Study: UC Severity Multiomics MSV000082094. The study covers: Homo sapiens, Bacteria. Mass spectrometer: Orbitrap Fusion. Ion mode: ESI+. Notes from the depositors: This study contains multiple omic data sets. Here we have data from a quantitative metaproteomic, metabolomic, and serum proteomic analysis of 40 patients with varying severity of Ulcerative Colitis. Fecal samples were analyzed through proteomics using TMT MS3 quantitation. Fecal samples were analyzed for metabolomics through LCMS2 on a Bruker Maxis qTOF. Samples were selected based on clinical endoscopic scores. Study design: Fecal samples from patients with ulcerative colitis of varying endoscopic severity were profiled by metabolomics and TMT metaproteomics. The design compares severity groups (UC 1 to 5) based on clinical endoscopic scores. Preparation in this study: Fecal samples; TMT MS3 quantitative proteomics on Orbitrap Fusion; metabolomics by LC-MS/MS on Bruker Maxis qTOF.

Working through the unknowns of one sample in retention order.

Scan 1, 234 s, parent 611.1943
303.0836:999[C16H15O6+] 304.0888:196 177.0538:136[C10H9O3+] 195.0285:78[C9H7O5+] 263.0546:78[C13H11O6+] 153.0168:58[C7H5O4+] 219.0273:44[C11H7O5+]
[M+H]+ of C28H34O15; a weak lead is Hesperidin, COc1ccc(C2CC(=O)c3c(O)cc(OC4OC(COC5OC(C)C(O)C(O)C5O)C(O)C(O)C4O)cc3O2)cc1O or something close to it. Likely class: Flavonoids.
Possible structures for C28H34O15 [M+H]+ (probability): Hesperidin, COc1ccc(C2CC(=O)c3c(O)cc(OC4OC(COC5OC(C)C(O)C(O)C5O)C(O)C(O)C4O)cc3O2)cc1O: 51% | Neohesperidin, COc1ccc(C2CC(=O)c3c(O)cc(OC4OC(CO)C(O)C(O)C4OC4OC(C)C(O)C(O)C4O)cc3O2)cc1O: 15% | something else: 34%

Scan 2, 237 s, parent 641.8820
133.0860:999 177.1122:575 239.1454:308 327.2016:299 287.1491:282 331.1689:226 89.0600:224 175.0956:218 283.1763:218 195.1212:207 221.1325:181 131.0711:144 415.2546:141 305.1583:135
Small ions: 89.0600 C4H9O2+. Often a marker: 89.0600 (polyethylene glycol unit); isomers are possible.

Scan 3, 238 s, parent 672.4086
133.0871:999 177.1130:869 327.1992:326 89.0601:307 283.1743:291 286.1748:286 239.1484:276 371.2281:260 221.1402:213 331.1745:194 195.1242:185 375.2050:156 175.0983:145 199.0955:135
Small ions: 89.0601 C4H9O2+. Often a marker: 89.0601 (polyethylene glycol unit); isomers are possible.

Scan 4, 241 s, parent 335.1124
170.0834:999[C11H10N2+•] 202.0724:638[C11H10N2O2+•] 317.1017:586[C18H13N4O2+ loss of H2O] 289.1059:424[C17H13N4O+ loss of CH2O2] 318.1056:154 290.1095:105 171.0869:88 169.0765:79[C11H9N2+] 233.1065:69[C16H13N2+] 184.0877:64 261.1044:61 203.0773:57 232.0973:54 335.1141:50[precursor]
C18H15N4O3+; most likely C18H14N4O3 as [M+H]+. No structure assigned.
Possible structures for C18H14N4O3 [M+H]+ (probability): N=c1ccccn1-c1ccc(N=Nc2ccc(O)c(C(=O)O)c2)cc1: 41% | something else: 59%

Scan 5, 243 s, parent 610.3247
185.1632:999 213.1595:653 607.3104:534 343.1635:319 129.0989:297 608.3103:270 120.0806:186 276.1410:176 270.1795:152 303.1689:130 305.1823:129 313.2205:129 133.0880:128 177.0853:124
Small ions: 120.0806 C8H10N+. Often a marker: 120.0806 (phenylalanine immonium); isomers are possible.

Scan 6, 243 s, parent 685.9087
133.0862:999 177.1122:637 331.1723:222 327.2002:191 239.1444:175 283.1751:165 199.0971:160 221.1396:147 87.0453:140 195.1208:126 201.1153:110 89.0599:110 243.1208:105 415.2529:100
Small ions: 133.0862 C6H13O3+, 89.0599 C4H9O2+. Often a marker: 133.0862 (polyethylene glycol unit); isomers are possible.

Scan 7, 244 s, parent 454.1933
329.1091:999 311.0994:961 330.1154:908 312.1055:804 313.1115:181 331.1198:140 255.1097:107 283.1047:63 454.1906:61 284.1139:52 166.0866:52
Not annotated.

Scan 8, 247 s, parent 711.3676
217.1171:999[C9H17N2O4+] 348.1861:499[C13H26N5O6+] 330.1786:439 261.1569:434 233.1615:253 133.0874:210 364.1832:205 120.0829:189 177.1057:155 262.1609:134 449.2517:121 263.1049:117 325.1478:112 245.1286:111[C14H17N2O2+]
C36H51N6O9+; most likely C36H50N6O9 as [M+H]+. No structure assigned. Likely class: Polypeptides. This scan alone may not settle the call.

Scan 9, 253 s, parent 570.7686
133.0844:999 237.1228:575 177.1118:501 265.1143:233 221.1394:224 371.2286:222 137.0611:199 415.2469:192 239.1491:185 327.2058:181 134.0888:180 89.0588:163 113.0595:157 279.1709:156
Small ions: 89.0588 C4H9O2+. Often a marker: 89.0588 (polyethylene glycol unit); isomers are possible.

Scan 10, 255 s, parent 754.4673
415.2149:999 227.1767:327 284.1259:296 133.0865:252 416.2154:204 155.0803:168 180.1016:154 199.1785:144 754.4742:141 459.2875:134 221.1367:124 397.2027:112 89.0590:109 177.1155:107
Small ions: 89.0590 C4H9O2+.

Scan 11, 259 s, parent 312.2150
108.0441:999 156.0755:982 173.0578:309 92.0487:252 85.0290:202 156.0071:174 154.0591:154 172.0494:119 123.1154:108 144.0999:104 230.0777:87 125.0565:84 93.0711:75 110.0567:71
Small ions: 85.0290 C4H5O2+.

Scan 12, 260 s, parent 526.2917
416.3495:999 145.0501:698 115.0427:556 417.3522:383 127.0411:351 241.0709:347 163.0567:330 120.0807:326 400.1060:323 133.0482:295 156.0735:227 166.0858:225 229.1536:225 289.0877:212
Small ions: 120.0807 C8H10N+. Often a marker: 120.0807 (phenylalanine immonium); isomers are possible.

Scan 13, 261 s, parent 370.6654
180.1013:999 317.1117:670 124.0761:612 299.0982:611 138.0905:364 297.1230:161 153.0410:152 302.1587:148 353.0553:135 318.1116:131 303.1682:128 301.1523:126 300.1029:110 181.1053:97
Small ions: 124.0761 C7H10NO+.

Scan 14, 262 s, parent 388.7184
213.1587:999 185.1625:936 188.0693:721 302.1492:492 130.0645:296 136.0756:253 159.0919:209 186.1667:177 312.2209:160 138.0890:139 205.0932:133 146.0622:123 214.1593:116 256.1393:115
Small ions: 130.0645 C9H8N+. Often a marker: 130.0645 (indole methylene); isomers are possible.

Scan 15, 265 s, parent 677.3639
316.1632:999 219.1114:228[C12H15N2O2+] 462.2642:184[C29H36NO4+] 199.1413:168 317.1672:165 479.2214:145[C21H31N6O7+] 136.0752:124[C8H10NO+] 554.2250:119 202.0887:89 261.1233:83[C14H17N2O3+] 171.1482:60[C9H19N2O+] 319.2408:47[C24H31+] 343.1634:42 463.2685:42
Tentative composition C36H49N6O7+.

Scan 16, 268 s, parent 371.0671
353.0572:999[C18H13N2O4S+ loss of H2O] 139.0539:772 287.0813:739[C18H11N2O2+ loss of H4O3S] 180.1004:720 241.0585:718[C13H9N2O3+] 195.0414:396 289.0970:342[C18H13N2O2+ loss of H2O3S] 223.0495:323[C13H7N2O2+] 317.1131:283 167.0483:277 214.0607:255[C13H10O3+•] 371.0653:195[precursor] 94.0511:179[C5H6N2+•] 243.0897:175[C17H11N2+]
Tentative composition C18H15N2O5S+.

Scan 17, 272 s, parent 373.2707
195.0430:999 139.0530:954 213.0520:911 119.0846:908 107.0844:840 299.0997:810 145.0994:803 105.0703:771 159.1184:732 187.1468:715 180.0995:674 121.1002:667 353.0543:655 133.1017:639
Small ions: 133.1017 C10H13+, 105.0703 C8H9+.

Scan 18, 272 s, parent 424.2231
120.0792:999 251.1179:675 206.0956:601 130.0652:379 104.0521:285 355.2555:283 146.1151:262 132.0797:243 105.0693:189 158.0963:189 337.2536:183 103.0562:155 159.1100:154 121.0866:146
Small ions: 158.0963 C11H12N+, 130.0652 C9H8N+, 105.0693 C8H9+. Often a marker: 130.0652 (indole methylene); isomers are possible.

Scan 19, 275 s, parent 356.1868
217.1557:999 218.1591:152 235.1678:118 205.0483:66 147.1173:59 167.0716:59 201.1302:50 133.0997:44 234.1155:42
Tentative composition C18H30NO4S+. Some main peaks are unassigned, so the spectrum may be mixed.

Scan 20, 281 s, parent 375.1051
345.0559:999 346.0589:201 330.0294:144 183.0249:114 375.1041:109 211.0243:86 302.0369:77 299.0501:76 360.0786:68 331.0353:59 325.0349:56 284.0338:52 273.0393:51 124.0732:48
The ion is C19H19O8+. This scan alone may not settle the call. Some main peaks are unassigned, so the spectrum may be mixed.

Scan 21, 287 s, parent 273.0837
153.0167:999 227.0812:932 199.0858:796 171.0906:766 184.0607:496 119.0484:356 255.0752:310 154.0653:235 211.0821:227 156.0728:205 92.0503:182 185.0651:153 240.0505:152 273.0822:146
Precursor loses H2O to 255.0752, C2H2O3 to 199.0858. Candidate ion formulas, none certain: C14H13N2O4+ (score 0.60, explains 76%). If right, neutral C14H12N2O4, [M+H]+. If C14H13N2O4+: peaks explained: 255.0752 C14H11N2O3+, 227.0812 C13H11N2O2+, 199.0858 C12H11N2O+, 184.0607 C8H10NO4+, 171.0906 C11H11N2+, 154.0653 C11H8N+, 153.0167 C7H5O4+, 119.0484 C8H7O+, 92.0503 C6H6N+.

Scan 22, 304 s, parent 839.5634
431.2755:999 432.2776:259 450.2863:138 301.1643:65[C15H25O6+] 299.1339:64[C11H23O9+] 303.1657:64 227.1728:58 143.0723:52 449.2929:49 101.0731:48 237.1411:45 343.1649:41 430.3122:40
Tentative composition C48H80NaO10+.

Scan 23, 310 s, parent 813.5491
353.2435:999 389.2649:956[C24H37O4+] 407.2754:585 371.2543:524[C24H35O3+] 354.2476:264 390.2676:173 335.2334:143[C24H31O+] 372.2600:142 408.2793:135 307.2394:71[C23H31+] 271.1665:56[C18H23O2+] 336.2375:48
The ion is C48H77O10+. Likely class: Steroids and steroid derivatives.

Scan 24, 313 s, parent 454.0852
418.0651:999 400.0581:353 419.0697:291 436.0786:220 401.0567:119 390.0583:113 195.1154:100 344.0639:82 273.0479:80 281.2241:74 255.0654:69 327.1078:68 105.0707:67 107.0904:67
Precursor loses H2O to 436.0786, 2 H2O to 418.0651. Small ions: 105.0707 C8H9+.

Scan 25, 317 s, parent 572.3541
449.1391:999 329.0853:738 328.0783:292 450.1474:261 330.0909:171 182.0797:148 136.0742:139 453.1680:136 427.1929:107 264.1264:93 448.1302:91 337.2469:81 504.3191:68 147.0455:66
The ion is C33H50NO7+. This scan alone may not settle the call. Some main peaks are unassigned, so the spectrum may be mixed.

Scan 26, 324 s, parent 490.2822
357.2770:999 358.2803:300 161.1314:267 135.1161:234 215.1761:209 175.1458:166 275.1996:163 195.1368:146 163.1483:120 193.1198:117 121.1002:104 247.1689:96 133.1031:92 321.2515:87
The ion is C24H44NO7S+. Some main peaks are unassigned, so the spectrum may be mixed.

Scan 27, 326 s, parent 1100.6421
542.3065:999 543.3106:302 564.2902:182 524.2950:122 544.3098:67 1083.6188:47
Tentative composition C62H90N3O14+. This ion alone may not settle the call. Some main peaks are unassigned, so the spectrum may be mixed.

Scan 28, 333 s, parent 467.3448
414.2989:999[C26H40NO3+ loss of 2 H2O + NH3] 339.2650:927 158.0826:638[C10H10N2+•] 215.1761:523[C11H23N2O2+] 381.3120:443[C22H41N2O3+ loss of C4H6O2] 415.3037:406 147.1177:398[C11H15+] 145.0986:382 201.1617:376[C15H21+] 175.1450:352[C8H19N2O2+] 321.2526:344[C19H33N2O2+] 135.1196:302 177.1257:292[C12H17O+] 159.1150:287
[M+NH4]+ of C26H43NO5; a weak lead is Glycoursodeoxycholic acid, CC(CCC(=O)NCC(=O)O)C1CCC2C3C(O)CC4CC(O)CCC4(C)C3CCC12C or something close to it. This ion alone may not settle the call.

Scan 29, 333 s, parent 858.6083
414.2960:999 432.3110:600[C26H42NO4+] 415.2965:271 343.2607:243[C23H35O2+] 450.3142:227[C33H40N+] 399.3193:152 417.3329:148[C27H45O3+] 373.2719:112[C24H37O3+] 433.3166:94 213.1611:84 431.3103:78 451.3188:77 325.2567:73 381.3193:71
Tentative composition C50H84NO10+. This ion alone may not settle the call.
